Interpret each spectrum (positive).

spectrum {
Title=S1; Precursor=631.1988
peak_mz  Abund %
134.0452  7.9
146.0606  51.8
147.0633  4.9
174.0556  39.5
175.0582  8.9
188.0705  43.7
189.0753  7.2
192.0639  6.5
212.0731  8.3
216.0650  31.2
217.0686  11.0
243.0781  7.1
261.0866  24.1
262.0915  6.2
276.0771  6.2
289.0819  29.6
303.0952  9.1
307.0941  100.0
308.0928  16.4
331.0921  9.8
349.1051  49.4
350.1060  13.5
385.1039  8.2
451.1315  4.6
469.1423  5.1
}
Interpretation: Ion C26H35N2O16+, likely [M+H]+ of C26H34N2O16; structure open. Estimated probability 0.98. tR 34 s.
Possible structures for C26H34N2O16 [M+H]+ (probability): O=C(O)CC(NC(=O)CC1C(=O)N(C2OC(CO)C(OC3OC(CO)C(O)C(O)C3O)C(O)C2O)c2ccccc21)C(=O)O: 10%; O=C(O)CC(NC(=O)Cc1cn(C2OC(CO)C(O)C(O)C2OC2OC(CO)C(O)C(O)C2O)c2cccc(O)c12)C(=O)O (in silico): 3%; none of these: 87%
Peak assignments: m/z 331.0921 C16H15N2O6+; m/z 308.0928 C18H14NO4+; m/z 289.0819 C14H13N2O5+; m/z 261.0866 C13H13N2O4+; m/z 216.0650 C12H10NO3+; m/z 188.0705 C11H10NO2+; m/z 174.0556 C10H8NO2+; m/z 146.0606 C9H8NO+; m/z 134.0452 C4H8NO4+

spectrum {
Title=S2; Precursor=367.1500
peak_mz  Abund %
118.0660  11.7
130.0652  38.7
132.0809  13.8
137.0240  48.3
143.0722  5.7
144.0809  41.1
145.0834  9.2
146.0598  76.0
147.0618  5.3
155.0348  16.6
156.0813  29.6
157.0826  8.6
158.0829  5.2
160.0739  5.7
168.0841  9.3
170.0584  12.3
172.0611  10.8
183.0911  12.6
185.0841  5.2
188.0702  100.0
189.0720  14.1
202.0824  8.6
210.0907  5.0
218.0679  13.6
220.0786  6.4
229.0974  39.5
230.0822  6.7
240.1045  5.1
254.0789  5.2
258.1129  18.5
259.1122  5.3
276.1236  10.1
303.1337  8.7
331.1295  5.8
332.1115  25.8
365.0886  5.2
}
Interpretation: [M+H]+ of C17H22N2O7; best candidate, uncertain: 1-beta-D-Glucopyranosyl-L-tryptophan, NC(Cc1cn(C2OC(CO)C(O)C(O)C2O)c2ccccc12)C(=O)O. Estimated probability 0.70. tR 50 s.
Possible structures for C17H22N2O7 [M+H]+ (probability): 1-beta-D-Glucopyranosyl-L-tryptophan, NC(Cc1cn(C2OC(CO)C(O)C(O)C2O)c2ccccc12)C(=O)O: 70%; Tryptophan 2-C-mannoside, NC(Cc1c(C2OC(CO)C(O)C(O)C2O)[nH]c2ccccc12)C(=O)O: 9%; none of these: 21%
Peak assignments: m/z 331.1295 C17H19N2O5+ (loss of 2 H2O); m/z 303.1337 C16H19N2O4+ (loss of CH2O2 + H2O); m/z 276.1236 C15H18NO4+ (loss of C2H5NO3); m/z 258.1129 C15H16NO3+; m/z 229.0974 C13H13N2O2+; m/z 218.0679 C11H10N2O3+•; m/z 210.0907 C14H12NO+; m/z 188.0702 C11H10NO2+; m/z 183.0911 C12H11N2+; m/z 172.0611 C7H10NO4+; m/z 156.0813 C11H10N+; m/z 155.0348 C7H7O4+; m/z 146.0598 C9H8NO+; m/z 144.0809 C10H10N+; m/z 137.0240 C7H5O3+; m/z 132.0809 C9H10N+; m/z 130.0652 C9H8N+; m/z 118.0660 C8H8N+

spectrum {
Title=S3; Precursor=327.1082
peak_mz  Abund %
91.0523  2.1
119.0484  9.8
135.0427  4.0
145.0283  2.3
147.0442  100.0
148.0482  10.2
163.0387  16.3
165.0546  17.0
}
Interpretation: [M+H]+ of C15H18O8; probably Coumaroyl Hexoside, O=C(C=Cc1ccc(O)cc1)OC1OC(CO)C(O)C(O)C1O or a near isomer. Class: Cinnamic acids and derivatives. Estimated probability 0.79. tR 69 s.
Possible structures for C15H18O8 [M+H]+ (probability): Coumaroyl Hexoside, O=C(C=Cc1ccc(O)cc1)OC1OC(CO)C(O)C(O)C1O: 32%; O=C(O)C=Cc1ccc(OC2OC(CO)C(O)C(O)C2O)cc1: 7%; O=C(C=Cc1ccccc1O)OC1OC(CO)C(O)C(O)C1O: 4%; O=C(C=Cc1ccc(O)cc1)OCC1OC(O)C(O)C(O)C1O: 3%; O=c1ccc2c(o1)CC(OC1OC(CO)C(O)C(O)C1O)C=C2: 3%; none of these: 51%
Peak assignments: m/z 165.0546 C9H9O3+; m/z 163.0387 C9H7O3+; m/z 147.0442 C9H7O2+; m/z 119.0484 C8H7O+

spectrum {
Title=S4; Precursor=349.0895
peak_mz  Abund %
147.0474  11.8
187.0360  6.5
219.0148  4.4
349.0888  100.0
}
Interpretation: Ion formula C15H18NaO8+; adduct and structure open. This ion alone may not settle the call. tR 112 s.

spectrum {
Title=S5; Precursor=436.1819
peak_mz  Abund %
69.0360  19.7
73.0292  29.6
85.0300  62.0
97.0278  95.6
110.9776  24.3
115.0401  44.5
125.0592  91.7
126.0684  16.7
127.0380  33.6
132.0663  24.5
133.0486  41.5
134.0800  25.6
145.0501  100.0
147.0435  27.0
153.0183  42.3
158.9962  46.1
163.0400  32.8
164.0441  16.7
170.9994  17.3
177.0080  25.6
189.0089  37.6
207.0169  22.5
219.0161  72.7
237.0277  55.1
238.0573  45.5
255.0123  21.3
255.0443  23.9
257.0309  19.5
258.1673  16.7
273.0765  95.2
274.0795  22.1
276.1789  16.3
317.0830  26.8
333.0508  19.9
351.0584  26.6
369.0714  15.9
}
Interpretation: Tentative composition C18H30NO11+. Estimated probability 0.87. tR 177 s.
Peak assignments: m/z 273.0765 C15H13O5+; m/z 237.0277 C10H7NO6+•; m/z 207.0169 C9H5NO5+•; m/z 153.0183 C7H5O4+; m/z 147.0435 C9H7O2+; m/z 145.0501 C6H9O4+; m/z 133.0486 C5H9O4+; m/z 127.0380 C6H7O3+; m/z 125.0592 C7H9O2+; m/z 97.0278 C5H5O2+; m/z 73.0292 C3H5O2+

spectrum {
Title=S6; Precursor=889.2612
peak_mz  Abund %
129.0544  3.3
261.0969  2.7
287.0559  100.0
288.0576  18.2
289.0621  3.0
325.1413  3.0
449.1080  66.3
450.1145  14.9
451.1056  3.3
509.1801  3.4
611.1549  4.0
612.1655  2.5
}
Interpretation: [M+H]+ of C38H48O24; a weak lead is CC1OC(OCC2OC(Oc3c(-c4ccc(O)cc4)oc4cc(OC5OC(CO)C(O)C(O)C5O)cc(O)c4c3=O)C(OC3OCC(O)C(O)C3O)C(O)C2O)C(O)C(O)C1O or something close to it. Estimated probability 0.52. tR 190 s.
Peak assignments: m/z 450.1145 C21H22O11+•; m/z 449.1080 C21H21O11+; m/z 287.0559 C15H11O6+

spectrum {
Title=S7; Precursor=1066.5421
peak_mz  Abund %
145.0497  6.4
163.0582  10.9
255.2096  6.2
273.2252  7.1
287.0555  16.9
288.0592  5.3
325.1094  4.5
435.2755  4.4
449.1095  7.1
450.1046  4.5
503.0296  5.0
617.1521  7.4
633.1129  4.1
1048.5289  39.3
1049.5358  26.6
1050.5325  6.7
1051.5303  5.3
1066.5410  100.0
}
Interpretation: Mass differences fit H2O to 1048.5289. Low-mass fragments fit 145.0497 C6H9O4+. tR 233 s.

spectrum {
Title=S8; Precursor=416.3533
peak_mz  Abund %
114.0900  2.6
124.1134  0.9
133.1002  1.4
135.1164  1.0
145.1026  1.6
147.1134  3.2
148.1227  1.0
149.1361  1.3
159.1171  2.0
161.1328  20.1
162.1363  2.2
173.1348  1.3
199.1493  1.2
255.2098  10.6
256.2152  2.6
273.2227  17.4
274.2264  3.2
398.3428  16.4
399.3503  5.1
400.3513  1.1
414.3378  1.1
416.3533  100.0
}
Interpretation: Tentative composition C27H46NO2+. Possibly formed in the source. Estimated probability 0.87. tR 272 s.
Peak assignments: m/z 416.3533 precursor; m/z 399.3503 C27H45NO+•; m/z 398.3428 C27H44NO+ (loss of H2O); m/z 255.2098 C19H27+; m/z 161.1328 C12H17+; m/z 159.1171 C12H15+; m/z 135.1164 C10H15+; m/z 133.1002 C10H13+

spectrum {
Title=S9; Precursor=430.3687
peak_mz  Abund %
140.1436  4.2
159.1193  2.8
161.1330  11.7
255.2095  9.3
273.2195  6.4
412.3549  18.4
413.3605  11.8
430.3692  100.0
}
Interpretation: Tentative composition C28H48NO2+. Possibly formed in the source. tR 282 s.

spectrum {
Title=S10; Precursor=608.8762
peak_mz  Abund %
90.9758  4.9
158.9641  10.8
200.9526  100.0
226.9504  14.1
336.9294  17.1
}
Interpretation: Likely inorganic or metal-containing ion. Estimated probability 0.80. tR 791 s.

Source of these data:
Sample origin: Solanum lycopersicum
Instrument: maXis
Sample metadata: method: C18 reverse phase, positive ESI, maXis Impact; material: tomato fruit; treatment: fresh; organic: yes; setting: Grocery Store; extract: ethanol-water (19:1); strain: cherry tomato
Data set: Sytem wide MS class 2018 Food group 2 tomato
Accession: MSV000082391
